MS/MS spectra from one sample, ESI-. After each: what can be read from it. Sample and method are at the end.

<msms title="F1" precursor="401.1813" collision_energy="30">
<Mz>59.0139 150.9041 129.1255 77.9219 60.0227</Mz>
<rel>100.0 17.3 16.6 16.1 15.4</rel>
<assignment>"C2H3O2-" "" "" "" ""</assignment>
</msms>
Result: Best ion formula, uncertain: C19H29O9-. A better scan would help confirm this. Estimated probability 0.90. The spectrum may be mixed. Retention time: 10.5 min.

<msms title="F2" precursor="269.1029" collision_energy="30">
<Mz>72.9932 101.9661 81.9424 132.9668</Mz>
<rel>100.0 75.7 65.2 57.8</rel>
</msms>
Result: Best ion formula, uncertain: C13H17O6-. A better scan would help confirm this. The spectrum may be mixed. Retention time: 10.6 min.

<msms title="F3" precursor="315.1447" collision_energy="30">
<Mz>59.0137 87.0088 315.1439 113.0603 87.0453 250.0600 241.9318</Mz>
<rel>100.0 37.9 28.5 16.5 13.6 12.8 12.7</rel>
<assignment>"C2H3O2-" "C3H3O3-" "C15H23O7- (precursor)" "C6H9O2-" "C4H7O2-" "" ""</assignment>
</msms>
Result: Composition C15H23O7-; not identified further. A better scan would help confirm this. Estimated probability 0.93. Retention time: 10.5 min.

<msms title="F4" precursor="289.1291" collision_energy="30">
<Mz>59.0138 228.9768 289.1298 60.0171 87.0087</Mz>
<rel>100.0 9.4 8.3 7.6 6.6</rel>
<assignment>"C2H3O2-" "" "C13H21O7- (precursor)" "" "C3H3O3-"</assignment>
</msms>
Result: Best ion formula, uncertain: C13H21O7-. A better scan would help confirm this. Estimated probability 0.88. Retention time: 10.6 min.

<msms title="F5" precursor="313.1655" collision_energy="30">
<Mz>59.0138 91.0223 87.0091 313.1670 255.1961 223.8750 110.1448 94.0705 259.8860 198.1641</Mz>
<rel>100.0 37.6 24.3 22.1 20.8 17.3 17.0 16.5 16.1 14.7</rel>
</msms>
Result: Composition C16H25O6-; not identified further. A better scan would help confirm this. The spectrum may be mixed. Retention time: 10.6 min.

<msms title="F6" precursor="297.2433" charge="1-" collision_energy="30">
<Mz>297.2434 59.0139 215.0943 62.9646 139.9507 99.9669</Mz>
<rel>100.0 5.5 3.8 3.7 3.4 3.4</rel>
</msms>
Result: Best ion formula, uncertain: C18H33O3-. Retention time: 10.6 min.

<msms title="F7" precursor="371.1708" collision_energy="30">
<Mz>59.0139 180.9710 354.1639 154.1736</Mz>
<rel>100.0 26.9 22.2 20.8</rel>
<assignment>"C2H3O2-" "" "" ""</assignment>
</msms>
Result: Best ion formula, uncertain: C18H27O8-. Estimated probability 0.85. The spectrum may be mixed. Retention time: 10.5 min.

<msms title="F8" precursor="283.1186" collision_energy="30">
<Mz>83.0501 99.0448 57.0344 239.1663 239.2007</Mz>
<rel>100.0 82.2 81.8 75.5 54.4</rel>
<assignment>"C5H7O-" "C5H7O2-" "C3H5O-" "" ""</assignment>
</msms>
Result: Composition C14H19O6-; not identified further. A better scan would help confirm this. Estimated probability 0.93. The spectrum may be mixed. Retention time: 10.6 min.

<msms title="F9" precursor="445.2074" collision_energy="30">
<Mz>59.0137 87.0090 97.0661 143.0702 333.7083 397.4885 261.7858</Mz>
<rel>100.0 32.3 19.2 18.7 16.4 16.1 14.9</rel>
<assignment>"C2H3O2-" "C3H3O3-" "C6H9O-" "" "" "" ""</assignment>
</msms>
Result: Best ion formula, uncertain: C21H33O10-. A better scan would help confirm this. Estimated probability 0.87. The spectrum may be mixed. Retention time: 10.6 min.

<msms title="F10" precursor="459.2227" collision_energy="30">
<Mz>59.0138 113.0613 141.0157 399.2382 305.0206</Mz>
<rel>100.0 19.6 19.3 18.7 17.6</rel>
<assignment>"C2H3O2-" "C6H9O2-" "" "" ""</assignment>
</msms>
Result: Composition C22H35O10-; not identified further. A better scan would help confirm this. Estimated probability 0.91. The spectrum may be mixed. Retention time: 10.5 min.

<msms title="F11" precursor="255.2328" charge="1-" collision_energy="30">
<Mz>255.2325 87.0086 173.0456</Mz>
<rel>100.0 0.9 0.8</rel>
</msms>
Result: Best ion formula, uncertain: C16H31O2-. A better scan would help confirm this. Retention time: 10.6 min.

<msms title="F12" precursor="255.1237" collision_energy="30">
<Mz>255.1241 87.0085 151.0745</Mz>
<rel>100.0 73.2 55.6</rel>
<assignment>"C13H19O5- (precursor)" "C3H3O3-" ""</assignment>
</msms>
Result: Composition C13H19O5-; not identified further. A better scan would help confirm this. Estimated probability 0.97. The spectrum may be mixed. Retention time: 10.5 min.

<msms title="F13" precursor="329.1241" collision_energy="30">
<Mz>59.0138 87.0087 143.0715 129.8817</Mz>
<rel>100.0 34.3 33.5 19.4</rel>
<assignment>"C2H3O2-" "C3H3O3-" "C7H11O3-" ""</assignment>
</msms>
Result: Best ion formula, uncertain: C15H21O8-. A better scan would help confirm this. Estimated probability 0.88. The spectrum may be mixed. Retention time: 10.5 min.

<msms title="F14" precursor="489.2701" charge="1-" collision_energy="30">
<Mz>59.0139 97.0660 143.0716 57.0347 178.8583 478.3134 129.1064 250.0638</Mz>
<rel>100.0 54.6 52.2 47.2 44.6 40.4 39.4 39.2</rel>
<assignment>"C2H3O2-" "C6H9O-" "C7H11O3-" "C3H5O-" "" "" "" "C16H10O3-•"</assignment>
</msms>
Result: Best ion formula, uncertain: C24H41O10-. Another ion of the same compound would help confirm this. Estimated probability 0.76. The spectrum may be mixed. Retention time: 10.5 min.

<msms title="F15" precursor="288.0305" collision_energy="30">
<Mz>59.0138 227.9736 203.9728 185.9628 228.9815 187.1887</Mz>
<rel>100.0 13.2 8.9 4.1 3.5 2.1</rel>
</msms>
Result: Candidate ion formulas, none certain: C11H12Cl2N3O2-, score 0.28. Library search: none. The spectrum may be mixed. Retention time: 10.5 min.

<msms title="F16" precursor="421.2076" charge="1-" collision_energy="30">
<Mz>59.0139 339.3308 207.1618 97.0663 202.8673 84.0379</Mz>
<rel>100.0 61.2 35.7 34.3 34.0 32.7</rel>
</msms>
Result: Best ion formula, uncertain: C19H33O10-. A better scan would help confirm this. The spectrum may be mixed. Retention time: 10.5 min.

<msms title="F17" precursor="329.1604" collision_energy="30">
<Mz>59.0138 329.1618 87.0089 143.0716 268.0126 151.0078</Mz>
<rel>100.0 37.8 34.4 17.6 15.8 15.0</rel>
<assignment>"C2H3O2-" "C16H25O7- (precursor)" "C3H3O3-" "C7H11O3-" "" ""</assignment>
</msms>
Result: Composition C16H25O7-; not identified further. A better scan would help confirm this. Estimated probability 0.96. The spectrum may be mixed. Retention time: 10.6 min.

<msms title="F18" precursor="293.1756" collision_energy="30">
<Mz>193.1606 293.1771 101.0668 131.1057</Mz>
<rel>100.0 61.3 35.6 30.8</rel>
<assignment>"C13H21O-" "C17H25O4- (precursor)" "" ""</assignment>
</msms>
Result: Ion C17H25O4-, likely [M-H]- of C17H26O4; structure open. Estimated probability 0.73. Retention time: 10.5 min.

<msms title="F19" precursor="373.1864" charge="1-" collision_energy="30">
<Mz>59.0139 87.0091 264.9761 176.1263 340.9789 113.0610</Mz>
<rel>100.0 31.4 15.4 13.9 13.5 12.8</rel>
<assignment>"C2H3O2-" "C3H3O3-" "" "" "" "C6H9O2-"</assignment>
</msms>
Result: Best ion formula, uncertain: C18H29O8-. Estimated probability 0.77. Retention time: 10.5 min.

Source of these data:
Organism or sample type: Caenorhabditis elegans
Mass spectrometer: Thermo Orbitrap ID-X Tribrid
Run details: genotype: osm-8(dr170) mutant; material: whole worms (day 1 adults); method: negative mode lipidomics, C18; time: day 1 adult; medium: NGM plates with OP50, 51 mM NaCl; sample source: C.Elegans tissue
Project: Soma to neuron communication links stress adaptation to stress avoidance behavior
